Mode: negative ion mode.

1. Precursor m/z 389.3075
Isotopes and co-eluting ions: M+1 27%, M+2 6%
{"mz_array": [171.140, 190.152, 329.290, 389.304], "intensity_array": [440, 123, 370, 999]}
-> Ion formula C25H41O3-; adduct and structure open. This scan alone may not settle the call. tR 10.3 min.

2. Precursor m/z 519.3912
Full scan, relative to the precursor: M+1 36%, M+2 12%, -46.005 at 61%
{"mz_array": [473.384, 474.388, 475.385], "intensity_array": [999, 289, 110], "assignment": ["C27H53O6- (loss of CH2O2)", "", ""]}
-> Tentative composition C28H55O8-. tR 10.3 min.

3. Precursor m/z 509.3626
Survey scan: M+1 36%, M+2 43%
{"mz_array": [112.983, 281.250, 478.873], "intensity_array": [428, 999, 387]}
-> Tentative composition C27H54ClO6-. Another ion of the same compound would help confirm this. Much of the strong signal is not assigned to this ion. tR 10.3 min.

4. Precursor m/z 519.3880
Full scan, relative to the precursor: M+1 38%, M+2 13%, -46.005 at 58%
{"mz_array": [126.924, 161.101, 205.087, 423.422, 473.384, 474.387], "intensity_array": [43, 70, 59, 69, 999, 208], "assignment": ["", "", "C12H13O3-", "", "C27H53O6- (loss of CH2O2)", ""]}
-> Tentative composition C28H55O8-. tR 10.2 min.

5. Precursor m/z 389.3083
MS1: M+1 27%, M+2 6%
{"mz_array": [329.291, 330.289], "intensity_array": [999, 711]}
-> Ion formula C25H41O3-; adduct and structure open. This scan alone may not settle the call. Much of the strong signal is not assigned to this ion. tR 10.2 min.

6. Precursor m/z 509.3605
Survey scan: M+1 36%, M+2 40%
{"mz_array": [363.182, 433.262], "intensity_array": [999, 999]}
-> Tentative composition C27H54ClO6-. Another ion of the same compound would help confirm this. Much of the strong signal is not assigned to this ion. tR 10.4 min.

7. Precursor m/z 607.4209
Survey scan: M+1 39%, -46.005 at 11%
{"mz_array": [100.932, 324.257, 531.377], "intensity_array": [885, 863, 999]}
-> Tentative composition C35H59O8-. This scan alone may not settle the call. Much of the strong signal is not assigned to this ion. tR 10.4 min.

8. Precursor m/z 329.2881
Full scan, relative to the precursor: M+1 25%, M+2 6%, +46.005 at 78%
{"mz_array": [183.049, 221.154, 283.265, 295.248, 311.277, 312.282, 313.258, 314.254, 329.289], "intensity_array": [12, 17, 29, 11, 71, 20, 68, 22, 999], "assignment": ["", "", "", "C19H35S- (loss of CH6O)", "C20H39S- (loss of H2O)", "", "C19H37OS- (loss of CH4)", "", "C20H41OS- precursor"]}
-> Tentative composition C20H41OS-. This scan alone may not settle the call. tR 10.4 min.

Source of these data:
Sample origin: Asparagopsis taxiformis
Mass spectrometer: Bruker timsTOF
Study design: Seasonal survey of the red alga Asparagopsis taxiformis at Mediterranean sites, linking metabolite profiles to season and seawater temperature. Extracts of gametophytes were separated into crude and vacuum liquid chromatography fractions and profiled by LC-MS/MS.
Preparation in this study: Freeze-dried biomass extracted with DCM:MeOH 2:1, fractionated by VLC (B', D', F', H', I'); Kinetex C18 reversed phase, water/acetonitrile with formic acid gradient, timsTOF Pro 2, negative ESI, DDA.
Sampling year: 2021
Material: gametophyte thalli
Time: Fall
This injection: month: 10
Data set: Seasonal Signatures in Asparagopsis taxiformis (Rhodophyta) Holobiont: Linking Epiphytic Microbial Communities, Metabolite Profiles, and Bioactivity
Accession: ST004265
